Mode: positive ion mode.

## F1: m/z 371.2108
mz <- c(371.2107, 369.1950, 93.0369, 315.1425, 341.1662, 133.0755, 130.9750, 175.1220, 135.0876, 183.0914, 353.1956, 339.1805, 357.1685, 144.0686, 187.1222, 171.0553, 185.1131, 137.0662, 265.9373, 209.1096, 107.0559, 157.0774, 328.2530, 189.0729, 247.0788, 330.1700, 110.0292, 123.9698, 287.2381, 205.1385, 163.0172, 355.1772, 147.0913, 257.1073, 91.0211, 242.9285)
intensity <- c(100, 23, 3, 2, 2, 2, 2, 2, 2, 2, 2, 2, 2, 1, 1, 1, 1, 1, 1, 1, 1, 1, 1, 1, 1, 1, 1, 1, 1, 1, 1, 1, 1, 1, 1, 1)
By mass alone: 147.0913 C9H11N2+, 133.0755 C8H9N2+. Retention time: 5.0 min.

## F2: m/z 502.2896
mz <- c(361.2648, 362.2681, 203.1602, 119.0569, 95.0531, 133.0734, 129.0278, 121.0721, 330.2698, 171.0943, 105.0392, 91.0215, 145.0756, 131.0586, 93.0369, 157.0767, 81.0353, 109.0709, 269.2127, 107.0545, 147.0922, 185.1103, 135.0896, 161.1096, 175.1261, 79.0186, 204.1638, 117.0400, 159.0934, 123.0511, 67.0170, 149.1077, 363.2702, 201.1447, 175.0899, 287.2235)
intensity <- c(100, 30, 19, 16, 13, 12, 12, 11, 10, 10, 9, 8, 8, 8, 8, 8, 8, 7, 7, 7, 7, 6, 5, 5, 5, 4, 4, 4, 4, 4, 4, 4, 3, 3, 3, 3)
By mass alone: 147.0922 C9H11N2+, 145.0756 C9H9N2+. Retention time: 5.0 min.

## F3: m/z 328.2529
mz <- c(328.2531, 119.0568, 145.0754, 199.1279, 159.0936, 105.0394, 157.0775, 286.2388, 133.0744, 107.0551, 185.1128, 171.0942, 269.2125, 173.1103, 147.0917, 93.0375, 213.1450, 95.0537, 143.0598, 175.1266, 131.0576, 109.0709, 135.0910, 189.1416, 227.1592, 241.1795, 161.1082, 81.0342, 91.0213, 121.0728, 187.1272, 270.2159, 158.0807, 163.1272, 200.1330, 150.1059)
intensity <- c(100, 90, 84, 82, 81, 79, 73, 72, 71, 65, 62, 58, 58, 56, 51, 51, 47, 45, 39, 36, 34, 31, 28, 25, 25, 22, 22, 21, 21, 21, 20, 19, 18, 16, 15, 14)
No annotation. Retention time: 5.0 min.

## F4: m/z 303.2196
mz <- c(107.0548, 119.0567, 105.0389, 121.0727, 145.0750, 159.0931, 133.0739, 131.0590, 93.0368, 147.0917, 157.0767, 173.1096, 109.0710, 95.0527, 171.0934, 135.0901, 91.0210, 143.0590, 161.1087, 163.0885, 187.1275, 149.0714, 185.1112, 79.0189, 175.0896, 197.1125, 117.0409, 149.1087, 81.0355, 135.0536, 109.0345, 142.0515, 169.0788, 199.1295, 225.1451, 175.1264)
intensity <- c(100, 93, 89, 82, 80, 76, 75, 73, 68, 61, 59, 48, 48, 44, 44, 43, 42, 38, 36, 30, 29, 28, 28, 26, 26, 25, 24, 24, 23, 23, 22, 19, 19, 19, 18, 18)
By mass alone: 147.0917 C9H11N2+. Retention time: 5.0 min.

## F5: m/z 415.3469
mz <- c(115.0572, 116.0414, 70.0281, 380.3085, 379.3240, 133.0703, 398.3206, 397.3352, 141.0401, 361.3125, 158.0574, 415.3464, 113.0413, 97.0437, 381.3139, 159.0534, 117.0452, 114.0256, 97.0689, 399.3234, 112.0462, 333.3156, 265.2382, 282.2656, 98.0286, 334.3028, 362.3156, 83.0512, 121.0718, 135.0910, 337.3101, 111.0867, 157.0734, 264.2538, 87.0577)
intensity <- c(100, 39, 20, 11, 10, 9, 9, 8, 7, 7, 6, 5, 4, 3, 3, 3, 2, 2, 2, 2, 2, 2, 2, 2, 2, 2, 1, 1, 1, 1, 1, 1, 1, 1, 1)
Precursor loses H2O + NH3 to 380.3085, 2 H2O to 379.3240. Retention time: 5.1 min.

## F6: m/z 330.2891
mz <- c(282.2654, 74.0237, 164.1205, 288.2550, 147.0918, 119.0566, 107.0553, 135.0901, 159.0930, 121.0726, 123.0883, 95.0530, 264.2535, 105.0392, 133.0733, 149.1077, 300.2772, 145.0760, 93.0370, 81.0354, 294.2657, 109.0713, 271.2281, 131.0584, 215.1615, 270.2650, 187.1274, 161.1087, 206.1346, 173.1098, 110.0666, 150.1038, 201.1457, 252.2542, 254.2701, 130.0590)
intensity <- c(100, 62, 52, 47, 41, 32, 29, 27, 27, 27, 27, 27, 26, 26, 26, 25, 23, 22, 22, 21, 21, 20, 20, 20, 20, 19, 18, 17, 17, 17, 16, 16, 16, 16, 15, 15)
Precursor loses CH2O to 300.2772. By mass alone: 149.1077 C9H13N2+, 147.0918 C9H11N2+, 145.0760 C9H9N2+, 74.0237 C2H4NO2+. Retention time: 5.2 min.

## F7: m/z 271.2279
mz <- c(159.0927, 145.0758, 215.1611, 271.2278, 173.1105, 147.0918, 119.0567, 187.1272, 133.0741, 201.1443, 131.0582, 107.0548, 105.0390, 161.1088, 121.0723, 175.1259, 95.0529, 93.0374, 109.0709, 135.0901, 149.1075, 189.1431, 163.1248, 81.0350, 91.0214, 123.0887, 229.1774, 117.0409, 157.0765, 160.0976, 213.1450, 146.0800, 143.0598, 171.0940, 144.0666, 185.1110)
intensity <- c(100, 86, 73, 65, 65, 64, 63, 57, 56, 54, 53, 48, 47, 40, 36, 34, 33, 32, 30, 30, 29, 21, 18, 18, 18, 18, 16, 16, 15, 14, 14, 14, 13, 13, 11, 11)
Unknown. Retention time: 5.2 min.

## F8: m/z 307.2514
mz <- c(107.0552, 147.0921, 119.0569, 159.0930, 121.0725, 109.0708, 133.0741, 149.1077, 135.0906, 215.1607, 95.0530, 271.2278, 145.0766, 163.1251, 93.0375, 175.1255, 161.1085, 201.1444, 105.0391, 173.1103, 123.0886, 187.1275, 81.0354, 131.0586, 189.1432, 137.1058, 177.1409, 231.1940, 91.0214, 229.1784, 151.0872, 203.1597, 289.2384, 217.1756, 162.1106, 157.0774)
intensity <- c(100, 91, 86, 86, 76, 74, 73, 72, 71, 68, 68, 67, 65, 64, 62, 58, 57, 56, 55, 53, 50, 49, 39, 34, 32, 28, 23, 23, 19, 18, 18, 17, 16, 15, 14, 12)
By mass alone: 149.1077 C9H13N2+, 147.0921 C9H11N2+. Retention time: 5.2 min.

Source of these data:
Species: Sarcophyton glaucum
MS platform: maXis
This injection: setting: Short Drop-Off; strain: S. glaucum clade F; material: soft coral crude extract; extract: dichloromethane-methanol (1:1); method: C18 reverse phase, ESI positive, maXis; latitude and longitude as deposited: 7.27 N, 134.53 E
Dataset: Sarcophyton coral samples from Palau
MassIVE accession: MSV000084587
